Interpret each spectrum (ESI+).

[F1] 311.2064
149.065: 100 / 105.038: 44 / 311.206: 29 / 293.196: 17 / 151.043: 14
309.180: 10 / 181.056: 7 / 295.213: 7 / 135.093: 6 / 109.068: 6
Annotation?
Ion formula probably C15H27N4O3+. This ion alone may not settle the call. Much of the strong signal is not assigned to this ion. Eluted at 3.3 min.

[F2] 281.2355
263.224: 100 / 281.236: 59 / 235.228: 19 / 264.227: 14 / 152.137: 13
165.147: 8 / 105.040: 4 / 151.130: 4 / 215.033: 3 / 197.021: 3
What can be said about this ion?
Mass differences fit H2O to 263.224. Ranked ion formulas (unconfirmed): C15H29N4O+, score 0.08. Eluted at 4.1 min.

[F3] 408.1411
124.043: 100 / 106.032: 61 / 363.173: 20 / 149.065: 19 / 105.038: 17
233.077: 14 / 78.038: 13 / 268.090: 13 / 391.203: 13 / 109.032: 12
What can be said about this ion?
Ranked ion formulas (unconfirmed): C19H26N3O3S2+, score 0.20. Eluted at 2.8 min.

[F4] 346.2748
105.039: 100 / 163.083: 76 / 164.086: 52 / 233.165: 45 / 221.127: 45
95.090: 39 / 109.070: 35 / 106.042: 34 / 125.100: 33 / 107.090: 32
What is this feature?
Ion formula probably C22H36NO2+. Much of the strong signal is not assigned to this ion. Eluted at 4.1 min.

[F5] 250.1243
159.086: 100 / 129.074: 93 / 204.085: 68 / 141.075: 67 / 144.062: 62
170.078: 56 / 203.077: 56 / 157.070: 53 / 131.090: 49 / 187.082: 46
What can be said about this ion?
Ranked ion formulas (unconfirmed): C14H20NOS+, score 0.35. Eluted at 3.1 min.

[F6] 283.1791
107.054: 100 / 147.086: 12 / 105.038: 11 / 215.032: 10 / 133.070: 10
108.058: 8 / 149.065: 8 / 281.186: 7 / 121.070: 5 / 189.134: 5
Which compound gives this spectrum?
Ranked ion formulas (unconfirmed): C10H27N4O3S+, score 0.09. Eluted at 4.2 min.

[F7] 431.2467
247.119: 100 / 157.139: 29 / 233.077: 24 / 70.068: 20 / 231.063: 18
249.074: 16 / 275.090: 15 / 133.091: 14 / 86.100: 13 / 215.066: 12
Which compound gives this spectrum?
Ion C19H35N4O7+, likely [M+H]+ of C19H34N4O7; structure open. This scan alone may not settle the call. Confidence 0.72. Eluted at 3.0 min.
Peak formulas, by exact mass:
215.066 = C8H11N2O5+
231.063 = C8H11N2O6+
233.077 = C8H13N2O6+
247.119 = C11H19O6+
249.074 = C8H13N2O7+
275.090 = C10H15N2O7+

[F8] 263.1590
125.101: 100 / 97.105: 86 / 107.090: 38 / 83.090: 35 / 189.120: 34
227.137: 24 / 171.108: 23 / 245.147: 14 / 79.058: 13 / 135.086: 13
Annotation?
Ion formula probably C14H24NaO3+. The call may need more than this one scan. Much of the strong signal is not assigned to this ion. Eluted at 3.4 min.

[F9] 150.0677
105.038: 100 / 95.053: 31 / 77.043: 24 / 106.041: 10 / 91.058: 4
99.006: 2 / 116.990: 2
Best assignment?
Ion C7H8N3O+, likely [M+H]+ of C7H7N3O; structure open. Much of the strong signal is not assigned to this ion. Eluted at 2.9 min.

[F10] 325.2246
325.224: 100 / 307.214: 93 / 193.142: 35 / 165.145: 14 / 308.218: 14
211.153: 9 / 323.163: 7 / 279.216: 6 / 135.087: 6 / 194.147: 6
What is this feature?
Mass differences fit H2O to 307.214. Ranked ion formulas (unconfirmed): C16H29N4O3+, score 0.58; C15H33O7+, score 0.37. Top candidate: [M+H]+ of C16H28N4O3. If C16H29N4O3+: fragment formulas: 307.214 C16H27N4O2+, 279.216 C15H27N4O+, 211.153 C10H19N4O+. Eluted at 3.6 min.

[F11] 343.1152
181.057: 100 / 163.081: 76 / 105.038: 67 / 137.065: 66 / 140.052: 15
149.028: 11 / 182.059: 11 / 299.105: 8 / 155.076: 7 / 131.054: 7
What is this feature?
Ranked ion formulas (unconfirmed): C15H23N2O3S2+, score 0.13. Eluted at 3.4 min.

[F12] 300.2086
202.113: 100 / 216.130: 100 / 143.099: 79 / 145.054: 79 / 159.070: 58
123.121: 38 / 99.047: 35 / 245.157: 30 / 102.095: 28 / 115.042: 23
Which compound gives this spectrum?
Ranked ion formulas (unconfirmed): C16H31NO2P+, score 0.30. Eluted at 2.9 min.

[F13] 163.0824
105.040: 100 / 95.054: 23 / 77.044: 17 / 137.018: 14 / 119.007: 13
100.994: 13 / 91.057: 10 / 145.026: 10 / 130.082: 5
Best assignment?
Ranked ion formulas (unconfirmed): C4H11N4O3+, score 0.09. Eluted at 3.8 min.

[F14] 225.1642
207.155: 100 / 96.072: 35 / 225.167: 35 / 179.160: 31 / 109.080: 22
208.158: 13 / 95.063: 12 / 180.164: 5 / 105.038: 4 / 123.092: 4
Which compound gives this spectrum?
Mass differences fit H2O to 207.155, CH2O2 to 179.160. Eluted at 2.8 min.

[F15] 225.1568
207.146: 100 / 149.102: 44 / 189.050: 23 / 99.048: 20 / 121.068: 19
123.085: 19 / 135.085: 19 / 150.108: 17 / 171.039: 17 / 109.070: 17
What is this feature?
Mass differences fit H2O to 207.146. Eluted at 3.5 min.

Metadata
Organism or sample type: Homo sapiens
MS platform: maXis
Preparation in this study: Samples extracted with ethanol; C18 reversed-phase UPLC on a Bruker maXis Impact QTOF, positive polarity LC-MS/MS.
Method: C18 RP-UPLC maXis Impact positive mode
Material: oral cavity swab
Clinical group: healthy late preterm infant
Repository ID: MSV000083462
